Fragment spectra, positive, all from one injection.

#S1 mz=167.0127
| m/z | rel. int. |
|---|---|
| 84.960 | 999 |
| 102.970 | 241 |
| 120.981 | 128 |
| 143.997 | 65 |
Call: Reads as inorganic or metal-containing ion. It comes off at 4.2 min.

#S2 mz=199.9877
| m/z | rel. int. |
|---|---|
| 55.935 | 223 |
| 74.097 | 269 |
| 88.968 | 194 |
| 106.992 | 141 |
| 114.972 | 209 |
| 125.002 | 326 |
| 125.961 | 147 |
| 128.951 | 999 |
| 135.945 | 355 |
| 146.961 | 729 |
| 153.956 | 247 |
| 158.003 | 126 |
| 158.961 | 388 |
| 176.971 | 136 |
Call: Reads as inorganic or metal-containing ion. It comes off at 4.2 min.

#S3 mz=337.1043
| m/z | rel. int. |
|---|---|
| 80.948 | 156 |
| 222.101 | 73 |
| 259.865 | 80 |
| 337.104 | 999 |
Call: Ion formula probably C18H18NaO5+. It comes off at 4.2 min.

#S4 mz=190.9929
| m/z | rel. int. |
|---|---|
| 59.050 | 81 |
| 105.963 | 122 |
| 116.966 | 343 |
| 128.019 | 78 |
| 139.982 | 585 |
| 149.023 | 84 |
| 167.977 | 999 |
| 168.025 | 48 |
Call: Reads as inorganic or metal-containing ion. It comes off at 4.2 min.

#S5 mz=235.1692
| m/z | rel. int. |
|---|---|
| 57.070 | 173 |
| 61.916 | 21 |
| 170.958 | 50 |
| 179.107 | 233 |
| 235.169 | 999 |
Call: [M+H]+ of C15H22O2; best candidate, uncertain: 3,5-Ditert-butyl-4-hydroxybenzaldehyde, CC(C)(C)c1cc(C=O)cc(C(C)(C)C)c1O. It comes off at 4.2 min.
Structure candidates for C15H22O2 [M+H]+, most likely first: 3,5-Ditert-butyl-4-hydroxybenzaldehyde, CC(C)(C)c1cc(C=O)cc(C(C)(C)C)c1O (69%); 3,5-Di-tert-butylsalicylaldehyde, CC(C)(C)c1cc(C=O)c(O)c(C(C)(C)C)c1 (19%); 3,5-Di-tert-butylbenzoic acid, CC(C)(C)c1cc(C(=O)O)cc(C(C)(C)C)c1 (3%); other (9%)
Peaks: m/z 235.169 precursor; m/z 179.107 C11H15O2+ (loss of C4H8); m/z 57.070 C4H9+

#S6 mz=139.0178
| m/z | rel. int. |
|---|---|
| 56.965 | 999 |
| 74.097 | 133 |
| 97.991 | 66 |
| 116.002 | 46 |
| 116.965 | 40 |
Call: Reads as inorganic or metal-containing ion. It comes off at 4.3 min.

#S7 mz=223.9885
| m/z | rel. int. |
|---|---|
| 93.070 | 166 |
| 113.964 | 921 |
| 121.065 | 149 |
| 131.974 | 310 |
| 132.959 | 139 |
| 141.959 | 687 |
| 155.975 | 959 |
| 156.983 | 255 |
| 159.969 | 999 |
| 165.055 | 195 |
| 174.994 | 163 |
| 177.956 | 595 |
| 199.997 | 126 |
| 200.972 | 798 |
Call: Reads as inorganic or metal-containing ion. It comes off at 4.3 min.

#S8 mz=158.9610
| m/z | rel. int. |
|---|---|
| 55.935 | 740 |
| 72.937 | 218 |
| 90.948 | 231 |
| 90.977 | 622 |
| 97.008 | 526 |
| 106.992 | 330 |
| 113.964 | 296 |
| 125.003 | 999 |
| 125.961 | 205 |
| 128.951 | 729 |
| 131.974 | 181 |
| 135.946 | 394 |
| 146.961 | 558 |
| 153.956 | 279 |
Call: Reads as inorganic or metal-containing ion. It comes off at 4.3 min.

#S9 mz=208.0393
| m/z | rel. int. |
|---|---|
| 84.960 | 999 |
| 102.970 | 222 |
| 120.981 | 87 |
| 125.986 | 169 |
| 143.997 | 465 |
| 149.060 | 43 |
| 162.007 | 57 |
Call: Likely calcium adduct ion: CaC7H10N3O2+. It comes off at 4.4 min.

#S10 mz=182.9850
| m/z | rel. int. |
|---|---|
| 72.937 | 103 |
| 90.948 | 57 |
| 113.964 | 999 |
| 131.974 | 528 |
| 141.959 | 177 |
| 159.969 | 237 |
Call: Reads as inorganic or metal-containing ion. It comes off at 4.4 min.

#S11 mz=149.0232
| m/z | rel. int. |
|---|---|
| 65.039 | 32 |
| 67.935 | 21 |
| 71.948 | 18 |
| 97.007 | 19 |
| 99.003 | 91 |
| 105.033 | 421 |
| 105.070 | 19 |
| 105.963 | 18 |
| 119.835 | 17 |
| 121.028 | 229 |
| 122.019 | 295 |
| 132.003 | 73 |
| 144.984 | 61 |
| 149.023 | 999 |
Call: The ion is C8H5O3+. This scan alone may not settle the call. It comes off at 4.5 min.
Peaks: m/z 149.023 precursor; m/z 121.028 C7H5O2+ (loss of CO); m/z 105.033 C7H5O+ (loss of CO2); m/z 65.039 C5H5+ (loss of C3O3)

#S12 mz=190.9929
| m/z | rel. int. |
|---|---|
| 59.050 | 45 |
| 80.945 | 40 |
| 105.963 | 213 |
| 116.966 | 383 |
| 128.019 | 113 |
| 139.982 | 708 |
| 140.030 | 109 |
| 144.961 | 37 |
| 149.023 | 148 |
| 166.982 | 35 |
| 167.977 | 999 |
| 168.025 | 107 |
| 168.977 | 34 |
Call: Reads as inorganic or metal-containing ion. It comes off at 4.5 min.

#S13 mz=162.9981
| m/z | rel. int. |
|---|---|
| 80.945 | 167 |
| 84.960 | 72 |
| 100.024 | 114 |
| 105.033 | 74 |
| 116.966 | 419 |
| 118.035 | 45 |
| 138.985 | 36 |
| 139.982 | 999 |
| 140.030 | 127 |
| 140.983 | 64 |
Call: Reads as inorganic or metal-containing ion. It comes off at 4.5 min.

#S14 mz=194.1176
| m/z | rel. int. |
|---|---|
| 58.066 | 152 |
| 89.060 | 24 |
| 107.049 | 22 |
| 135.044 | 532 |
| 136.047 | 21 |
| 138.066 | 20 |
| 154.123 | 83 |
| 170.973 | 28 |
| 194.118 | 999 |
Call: [M]+ of C11H16NO2; best candidate, uncertain: (4-carboxyphenyl)methyl-trimethylazanium, C[N+](C)(C)Cc1ccc(C(=O)O)cc1. It comes off at 4.5 min.
Structure candidates for C11H16NO2 [M]+, most likely first: (4-carboxyphenyl)methyl-trimethylazanium, C[N+](C)(C)Cc1ccc(C(=O)O)cc1 (56%); (3-carboxyphenyl)methyl-trimethylazanium, C[N+](C)(C)Cc1cccc(C(=O)O)c1 (6%); other (38%)
Peaks: m/z 194.118 precursor; m/z 135.044 C8H7O2+ (loss of C3H9N); m/z 107.049 C7H7O+ (loss of C4H9NO); m/z 58.066 C3H8N+

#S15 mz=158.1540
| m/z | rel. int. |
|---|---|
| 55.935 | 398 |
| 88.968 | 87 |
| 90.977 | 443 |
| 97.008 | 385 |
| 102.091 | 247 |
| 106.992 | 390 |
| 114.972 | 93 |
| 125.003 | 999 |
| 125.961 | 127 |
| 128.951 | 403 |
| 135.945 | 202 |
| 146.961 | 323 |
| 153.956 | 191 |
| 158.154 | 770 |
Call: Likely formula C9H19NO ([M+H]+, ion C9H20NO+). Some main peaks are unassigned, so the spectrum may be mixed. It comes off at 4.5 min.

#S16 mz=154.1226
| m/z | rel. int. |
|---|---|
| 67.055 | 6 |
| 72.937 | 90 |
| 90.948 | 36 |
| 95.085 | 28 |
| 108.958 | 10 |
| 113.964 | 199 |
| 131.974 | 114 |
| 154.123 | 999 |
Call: The ion is C9H16NO+. It comes off at 4.6 min.

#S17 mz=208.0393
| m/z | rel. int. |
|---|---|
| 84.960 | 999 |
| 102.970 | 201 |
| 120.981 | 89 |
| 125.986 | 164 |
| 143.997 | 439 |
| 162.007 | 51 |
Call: Likely calcium adduct ion: CaC7H10N3O2+. It comes off at 4.6 min.

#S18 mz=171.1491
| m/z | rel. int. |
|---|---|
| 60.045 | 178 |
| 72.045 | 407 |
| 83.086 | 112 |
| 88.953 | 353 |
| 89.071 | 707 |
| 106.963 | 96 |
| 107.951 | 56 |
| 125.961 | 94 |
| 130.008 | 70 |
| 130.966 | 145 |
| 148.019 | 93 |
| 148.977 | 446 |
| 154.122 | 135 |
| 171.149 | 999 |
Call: Likely formula C9H18N2O ([M+H]+, ion C9H19N2O+). It comes off at 4.6 min.
Structure candidates for C9H18N2O [M+H]+, most likely first: 3-Cyclohexyl-1,1-dimethylurea, CN(C)C(=O)NC1CCCCC1 (15%); 1-Cyclohexyl-3-ethylurea, CCNC(=O)NC1CCCCC1 (4%); other (81%)
Peaks: m/z 171.149 precursor; m/z 154.122 C9H16NO+ (loss of NH3); m/z 89.071 C3H9N2O+ (loss of C6H10); m/z 83.086 C6H11+ (loss of C3H8N2O); m/z 72.045 C3H6NO+ (loss of C6H13N); m/z 60.045 C2H6NO+

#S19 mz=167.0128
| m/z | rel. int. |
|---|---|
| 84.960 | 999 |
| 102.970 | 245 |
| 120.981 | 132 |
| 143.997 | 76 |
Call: Reads as inorganic or metal-containing ion. It comes off at 4.7 min.

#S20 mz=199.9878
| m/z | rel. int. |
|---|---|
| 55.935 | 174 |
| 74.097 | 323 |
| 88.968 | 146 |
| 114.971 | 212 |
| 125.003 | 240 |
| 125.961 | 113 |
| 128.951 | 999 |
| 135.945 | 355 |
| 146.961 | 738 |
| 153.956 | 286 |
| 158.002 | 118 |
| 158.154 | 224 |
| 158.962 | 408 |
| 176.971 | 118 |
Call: Reads as inorganic or metal-containing ion. It comes off at 4.7 min.

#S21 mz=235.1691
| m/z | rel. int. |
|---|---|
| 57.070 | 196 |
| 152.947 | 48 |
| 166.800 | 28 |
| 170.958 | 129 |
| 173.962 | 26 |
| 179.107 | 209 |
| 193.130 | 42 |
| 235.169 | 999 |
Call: [M+H]+ of C15H22O2; best candidate, uncertain: 3,5-Ditert-butyl-4-hydroxybenzaldehyde, CC(C)(C)c1cc(C=O)cc(C(C)(C)C)c1O. This scan alone may not settle the call. It comes off at 4.7 min.
Structure candidates for C15H22O2 [M+H]+, most likely first: 3,5-Ditert-butyl-4-hydroxybenzaldehyde, CC(C)(C)c1cc(C=O)cc(C(C)(C)C)c1O (61%); 3,5-Di-tert-butylsalicylaldehyde, CC(C)(C)c1cc(C=O)c(O)c(C(C)(C)C)c1 (13%); other (26%)
Peaks: m/z 235.169 precursor; m/z 179.107 C11H15O2+ (loss of C4H8); m/z 57.070 C4H9+

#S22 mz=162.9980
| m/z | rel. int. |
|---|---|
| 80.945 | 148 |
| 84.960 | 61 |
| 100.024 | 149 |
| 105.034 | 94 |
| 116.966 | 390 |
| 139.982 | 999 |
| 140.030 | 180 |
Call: Reads as inorganic or metal-containing ion. It comes off at 4.8 min.

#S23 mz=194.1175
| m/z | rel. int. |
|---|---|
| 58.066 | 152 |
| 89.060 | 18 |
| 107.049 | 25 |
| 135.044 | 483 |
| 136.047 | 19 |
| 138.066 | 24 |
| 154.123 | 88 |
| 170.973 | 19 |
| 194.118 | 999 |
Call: [M]+ of C11H16NO2; best candidate, uncertain: (4-carboxyphenyl)methyl-trimethylazanium, C[N+](C)(C)Cc1ccc(C(=O)O)cc1. It comes off at 4.8 min.
Structure candidates for C11H16NO2 [M]+, most likely first: (4-carboxyphenyl)methyl-trimethylazanium, C[N+](C)(C)Cc1ccc(C(=O)O)cc1 (56%); (3-carboxyphenyl)methyl-trimethylazanium, C[N+](C)(C)Cc1cccc(C(=O)O)c1 (6%); other (38%)
Peaks: m/z 194.118 precursor; m/z 135.044 C8H7O2+ (loss of C3H9N); m/z 107.049 C7H7O+ (loss of C4H9NO); m/z 58.066 C3H8N+

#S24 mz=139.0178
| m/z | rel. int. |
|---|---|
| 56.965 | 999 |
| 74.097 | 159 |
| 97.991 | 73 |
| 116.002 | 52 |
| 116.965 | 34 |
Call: Reads as inorganic or metal-containing ion. It comes off at 4.8 min.

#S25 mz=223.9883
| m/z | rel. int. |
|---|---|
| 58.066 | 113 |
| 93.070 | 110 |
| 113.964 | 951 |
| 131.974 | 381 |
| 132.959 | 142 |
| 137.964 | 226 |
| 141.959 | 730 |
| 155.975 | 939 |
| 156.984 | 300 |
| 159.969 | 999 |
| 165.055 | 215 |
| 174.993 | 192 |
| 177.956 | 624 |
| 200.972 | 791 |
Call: Reads as inorganic or metal-containing ion. It comes off at 4.8 min.

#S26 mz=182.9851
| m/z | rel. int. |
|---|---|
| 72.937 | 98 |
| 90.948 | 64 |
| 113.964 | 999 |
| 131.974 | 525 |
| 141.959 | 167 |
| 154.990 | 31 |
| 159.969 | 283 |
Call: Reads as inorganic or metal-containing ion. It comes off at 4.9 min.

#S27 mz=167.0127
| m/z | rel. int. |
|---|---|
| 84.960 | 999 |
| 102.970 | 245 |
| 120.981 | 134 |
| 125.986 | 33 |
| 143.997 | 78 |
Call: Reads as inorganic or metal-containing ion. It comes off at 4.9 min.

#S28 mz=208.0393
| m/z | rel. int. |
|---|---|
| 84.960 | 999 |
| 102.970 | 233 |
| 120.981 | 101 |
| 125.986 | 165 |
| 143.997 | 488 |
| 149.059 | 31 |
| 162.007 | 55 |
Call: Likely calcium adduct ion: CaC7H10N3O2+. It comes off at 4.9 min.

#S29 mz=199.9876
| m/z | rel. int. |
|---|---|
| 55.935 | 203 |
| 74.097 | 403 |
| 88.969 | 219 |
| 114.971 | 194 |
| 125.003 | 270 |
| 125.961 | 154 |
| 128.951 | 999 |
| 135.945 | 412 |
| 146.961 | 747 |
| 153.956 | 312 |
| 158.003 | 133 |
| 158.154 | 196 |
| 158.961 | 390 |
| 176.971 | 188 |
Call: Reads as inorganic or metal-containing ion. It comes off at 5.0 min.

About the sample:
Acquired on: Q Exactive
Method: C18 RP UHPLC positive, Q Exactive
Run type: blank
Dataset: Neurogerm Core buffer-stored samples.
